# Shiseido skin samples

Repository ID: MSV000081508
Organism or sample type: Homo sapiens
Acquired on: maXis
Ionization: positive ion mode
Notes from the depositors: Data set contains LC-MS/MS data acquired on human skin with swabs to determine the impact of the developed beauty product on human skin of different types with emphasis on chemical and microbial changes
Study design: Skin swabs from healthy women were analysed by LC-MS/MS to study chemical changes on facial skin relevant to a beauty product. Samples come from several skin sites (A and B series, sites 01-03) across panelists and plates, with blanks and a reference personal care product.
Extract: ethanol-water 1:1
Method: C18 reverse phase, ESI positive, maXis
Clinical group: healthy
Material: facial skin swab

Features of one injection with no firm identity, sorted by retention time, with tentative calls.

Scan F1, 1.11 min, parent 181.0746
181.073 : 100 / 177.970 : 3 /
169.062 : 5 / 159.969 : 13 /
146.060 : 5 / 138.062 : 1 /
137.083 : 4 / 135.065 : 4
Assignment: Likely inorganic or metal-containing ion. This scan alone may not settle the call.

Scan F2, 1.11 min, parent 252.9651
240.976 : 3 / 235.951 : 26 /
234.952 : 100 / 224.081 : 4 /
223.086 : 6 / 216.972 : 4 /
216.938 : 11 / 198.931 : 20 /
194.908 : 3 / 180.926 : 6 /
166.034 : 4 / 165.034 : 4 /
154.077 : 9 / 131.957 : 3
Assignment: Likely inorganic or metal-containing ion.

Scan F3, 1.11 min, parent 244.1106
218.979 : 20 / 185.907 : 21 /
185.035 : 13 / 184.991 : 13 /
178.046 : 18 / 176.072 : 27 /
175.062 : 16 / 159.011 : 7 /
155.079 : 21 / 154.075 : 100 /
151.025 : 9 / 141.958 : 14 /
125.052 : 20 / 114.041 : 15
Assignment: Losses from the precursor: C3H9N to 185.035. Candidate ion formulas, none certain: C11H19NO3P+ (score 0.25, explains 46%).

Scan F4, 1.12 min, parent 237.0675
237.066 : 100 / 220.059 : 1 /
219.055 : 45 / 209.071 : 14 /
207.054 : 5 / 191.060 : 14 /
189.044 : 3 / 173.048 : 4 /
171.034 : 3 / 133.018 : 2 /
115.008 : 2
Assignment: Losses from the precursor: CO to 209.071, CH2O2 to 191.060. Best ion formula, uncertain: C14H9N2O2+. This scan alone may not settle the call.
Ranked candidates for C14H8N2O2 [M+H]+: O=c1[nH]c2cc3c4c(cccc4c2[nH]c1=O)C=C3: 0.17 | O=c1ccc2nc(O)cc3c4ccccc4n1c23: 0.07 | O=c1cccc(C#CC#Cc2cccc(=O)[nH]2)[nH]1: 0.05 | none of these: 0.71

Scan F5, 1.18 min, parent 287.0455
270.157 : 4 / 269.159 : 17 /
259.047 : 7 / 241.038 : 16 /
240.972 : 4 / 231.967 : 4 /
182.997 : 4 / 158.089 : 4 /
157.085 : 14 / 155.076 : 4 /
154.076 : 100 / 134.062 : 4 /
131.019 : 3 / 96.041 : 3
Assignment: Losses from the precursor: CH2O2 to 241.038. Candidate ion formulas, none certain: C9H11N4O5S+ (score 0.20, explains 67%); C8H17O7P2+ (score 0.10, explains 63%).

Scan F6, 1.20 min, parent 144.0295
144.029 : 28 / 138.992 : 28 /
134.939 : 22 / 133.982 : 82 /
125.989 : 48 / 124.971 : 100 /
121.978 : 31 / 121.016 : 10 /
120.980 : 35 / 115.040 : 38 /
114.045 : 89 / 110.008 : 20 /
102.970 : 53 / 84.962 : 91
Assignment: Likely inorganic or metal-containing ion.

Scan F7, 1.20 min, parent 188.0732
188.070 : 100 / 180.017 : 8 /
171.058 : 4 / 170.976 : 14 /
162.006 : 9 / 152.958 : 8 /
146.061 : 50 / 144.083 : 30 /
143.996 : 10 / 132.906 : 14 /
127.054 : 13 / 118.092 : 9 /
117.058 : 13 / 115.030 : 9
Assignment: Losses from the precursor: CO2 to 144.083. The ion is C11H10NO2+. This scan alone may not settle the call.

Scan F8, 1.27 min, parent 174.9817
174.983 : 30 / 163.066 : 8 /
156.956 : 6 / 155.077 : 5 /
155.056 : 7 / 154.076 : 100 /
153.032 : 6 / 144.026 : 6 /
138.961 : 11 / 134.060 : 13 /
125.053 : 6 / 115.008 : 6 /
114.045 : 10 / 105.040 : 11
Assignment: Likely inorganic or metal-containing ion. This scan alone may not settle the call.

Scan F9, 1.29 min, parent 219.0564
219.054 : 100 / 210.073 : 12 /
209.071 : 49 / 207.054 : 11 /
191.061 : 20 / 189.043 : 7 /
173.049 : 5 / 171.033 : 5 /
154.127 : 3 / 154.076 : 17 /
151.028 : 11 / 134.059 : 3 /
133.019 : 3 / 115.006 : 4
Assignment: Likely metal adduct ion.

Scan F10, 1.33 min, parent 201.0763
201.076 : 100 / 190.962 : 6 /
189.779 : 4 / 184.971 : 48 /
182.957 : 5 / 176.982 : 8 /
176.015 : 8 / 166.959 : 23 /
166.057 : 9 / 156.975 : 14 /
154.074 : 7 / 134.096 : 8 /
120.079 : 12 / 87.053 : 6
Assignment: Likely inorganic or metal-containing ion. This scan alone may not settle the call.

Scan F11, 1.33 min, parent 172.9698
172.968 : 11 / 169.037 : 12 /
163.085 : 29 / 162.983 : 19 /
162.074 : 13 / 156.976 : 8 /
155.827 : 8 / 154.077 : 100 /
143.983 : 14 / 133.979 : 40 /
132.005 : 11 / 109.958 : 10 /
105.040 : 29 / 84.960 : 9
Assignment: Likely inorganic or metal-containing ion. This scan alone may not settle the call.

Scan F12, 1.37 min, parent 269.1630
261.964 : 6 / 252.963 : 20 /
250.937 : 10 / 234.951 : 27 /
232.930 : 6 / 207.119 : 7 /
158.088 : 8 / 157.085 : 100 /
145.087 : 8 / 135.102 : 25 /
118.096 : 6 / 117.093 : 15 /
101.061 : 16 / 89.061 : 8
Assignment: Likely formula C11H24O7 ([M+H]+, ion C11H25O7+). This scan alone may not settle the call.
Ranked candidates for C11H24O7 [M+H]+: OCCOCCOCCOCOCCOCCO: 0.08 | 1,3-bis[2-(2-hydroxyethoxy)ethoxy]propan-2-ol, OCCOCCOCC(O)COCCOCCO: 0.06 | OCCOCCOCCOCC(CO)(CO)CO: 0.04 | OCCOCCOCCOCCOCC(O)CO: 0.03 | none of these: 0.79

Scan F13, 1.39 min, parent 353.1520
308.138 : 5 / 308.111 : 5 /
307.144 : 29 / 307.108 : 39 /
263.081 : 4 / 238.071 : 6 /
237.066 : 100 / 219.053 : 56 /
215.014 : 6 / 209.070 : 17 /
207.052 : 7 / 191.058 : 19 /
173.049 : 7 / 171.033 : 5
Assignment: Losses from the precursor: CH2O2 to 307.144, C2H6O to 307.108. Best ion formula, uncertain: C20H21N2O4+.

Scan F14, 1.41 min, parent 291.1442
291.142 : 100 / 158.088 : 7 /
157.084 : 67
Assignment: Likely formula C11H24O7 ([M+Na]+, ion C11H24NaO7+). Another ion of the same compound would help confirm this.

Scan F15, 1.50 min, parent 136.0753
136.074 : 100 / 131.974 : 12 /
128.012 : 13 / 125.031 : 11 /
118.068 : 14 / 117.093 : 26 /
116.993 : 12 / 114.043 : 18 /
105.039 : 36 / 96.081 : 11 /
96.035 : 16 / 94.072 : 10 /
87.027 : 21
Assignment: Best ion formula, uncertain: C8H10NO+. This scan alone may not settle the call. Much of the strong signal is not assigned to this ion.

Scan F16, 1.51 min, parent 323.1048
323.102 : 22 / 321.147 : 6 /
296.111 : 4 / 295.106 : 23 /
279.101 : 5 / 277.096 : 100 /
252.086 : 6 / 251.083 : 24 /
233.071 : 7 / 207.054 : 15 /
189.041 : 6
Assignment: Best ion formula, uncertain: C18H15N2O4+. This scan alone may not settle the call.

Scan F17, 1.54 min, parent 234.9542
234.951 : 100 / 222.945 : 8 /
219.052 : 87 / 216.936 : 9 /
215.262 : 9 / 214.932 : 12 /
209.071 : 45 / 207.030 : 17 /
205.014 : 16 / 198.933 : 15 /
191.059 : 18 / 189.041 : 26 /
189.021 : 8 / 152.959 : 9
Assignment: Likely inorganic or metal-containing ion. This scan alone may not settle the call.

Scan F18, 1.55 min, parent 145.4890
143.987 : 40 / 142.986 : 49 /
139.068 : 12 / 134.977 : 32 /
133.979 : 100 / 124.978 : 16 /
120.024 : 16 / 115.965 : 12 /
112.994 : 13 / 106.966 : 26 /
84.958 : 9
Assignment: Likely inorganic or metal-containing ion.

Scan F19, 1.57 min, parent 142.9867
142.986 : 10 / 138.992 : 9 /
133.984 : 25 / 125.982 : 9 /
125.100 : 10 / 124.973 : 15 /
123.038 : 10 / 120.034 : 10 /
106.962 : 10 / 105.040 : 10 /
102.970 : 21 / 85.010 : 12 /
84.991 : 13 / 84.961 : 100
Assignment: Likely inorganic or metal-containing ion.

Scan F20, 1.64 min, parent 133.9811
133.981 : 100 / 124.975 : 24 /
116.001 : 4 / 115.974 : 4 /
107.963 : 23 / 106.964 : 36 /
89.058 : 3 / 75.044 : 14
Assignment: Likely inorganic or metal-containing ion. This scan alone may not settle the call.

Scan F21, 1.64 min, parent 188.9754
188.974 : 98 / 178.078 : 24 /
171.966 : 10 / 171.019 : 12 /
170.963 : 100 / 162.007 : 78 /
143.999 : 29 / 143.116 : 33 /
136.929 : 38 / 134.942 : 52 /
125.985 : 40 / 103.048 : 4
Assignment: Likely inorganic or metal-containing ion. This scan alone may not settle the call.

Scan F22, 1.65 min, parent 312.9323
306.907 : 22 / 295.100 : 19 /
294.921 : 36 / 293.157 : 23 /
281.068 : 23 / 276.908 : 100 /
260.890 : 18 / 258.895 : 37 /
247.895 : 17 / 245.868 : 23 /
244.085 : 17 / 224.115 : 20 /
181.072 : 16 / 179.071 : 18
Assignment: Likely inorganic or metal-containing ion. This scan alone may not settle the call.

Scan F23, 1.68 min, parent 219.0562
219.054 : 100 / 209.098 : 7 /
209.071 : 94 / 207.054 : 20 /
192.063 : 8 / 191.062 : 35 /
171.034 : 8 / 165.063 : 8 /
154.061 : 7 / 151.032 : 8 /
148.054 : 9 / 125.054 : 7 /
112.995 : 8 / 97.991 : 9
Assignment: Likely metal adduct ion.

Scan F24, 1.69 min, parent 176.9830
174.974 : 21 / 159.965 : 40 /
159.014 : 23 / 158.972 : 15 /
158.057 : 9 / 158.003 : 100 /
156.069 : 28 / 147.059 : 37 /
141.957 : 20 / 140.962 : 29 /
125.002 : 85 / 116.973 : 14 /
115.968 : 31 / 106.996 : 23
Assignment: Losses from the precursor: H2O to 158.972, 2 H2O to 140.962.

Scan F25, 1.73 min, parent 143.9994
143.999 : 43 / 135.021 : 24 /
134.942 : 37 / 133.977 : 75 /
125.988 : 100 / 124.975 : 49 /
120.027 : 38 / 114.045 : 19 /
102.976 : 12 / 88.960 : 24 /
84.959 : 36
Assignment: Likely inorganic or metal-containing ion. This scan alone may not settle the call.

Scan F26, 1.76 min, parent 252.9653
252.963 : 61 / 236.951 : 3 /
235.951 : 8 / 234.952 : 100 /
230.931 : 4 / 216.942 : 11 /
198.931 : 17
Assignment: Likely inorganic or metal-containing ion.

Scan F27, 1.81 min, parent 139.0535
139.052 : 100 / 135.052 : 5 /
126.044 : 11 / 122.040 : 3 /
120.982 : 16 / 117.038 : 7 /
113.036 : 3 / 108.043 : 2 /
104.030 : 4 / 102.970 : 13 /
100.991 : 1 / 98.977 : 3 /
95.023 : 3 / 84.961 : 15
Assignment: Likely inorganic or metal-containing ion.

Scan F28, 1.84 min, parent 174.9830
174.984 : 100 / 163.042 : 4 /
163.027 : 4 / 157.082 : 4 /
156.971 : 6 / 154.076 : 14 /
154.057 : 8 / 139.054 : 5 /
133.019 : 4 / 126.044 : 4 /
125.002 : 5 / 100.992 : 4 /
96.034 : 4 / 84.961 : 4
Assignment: Likely inorganic or metal-containing ion. This scan alone may not settle the call.

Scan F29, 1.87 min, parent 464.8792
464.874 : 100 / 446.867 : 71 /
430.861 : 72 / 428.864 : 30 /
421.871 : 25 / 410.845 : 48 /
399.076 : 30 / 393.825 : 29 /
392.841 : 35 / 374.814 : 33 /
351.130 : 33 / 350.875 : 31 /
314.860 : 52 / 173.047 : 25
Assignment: Losses from the precursor: H2O to 446.867, HNCO to 421.871, 3 H2O to 410.845.
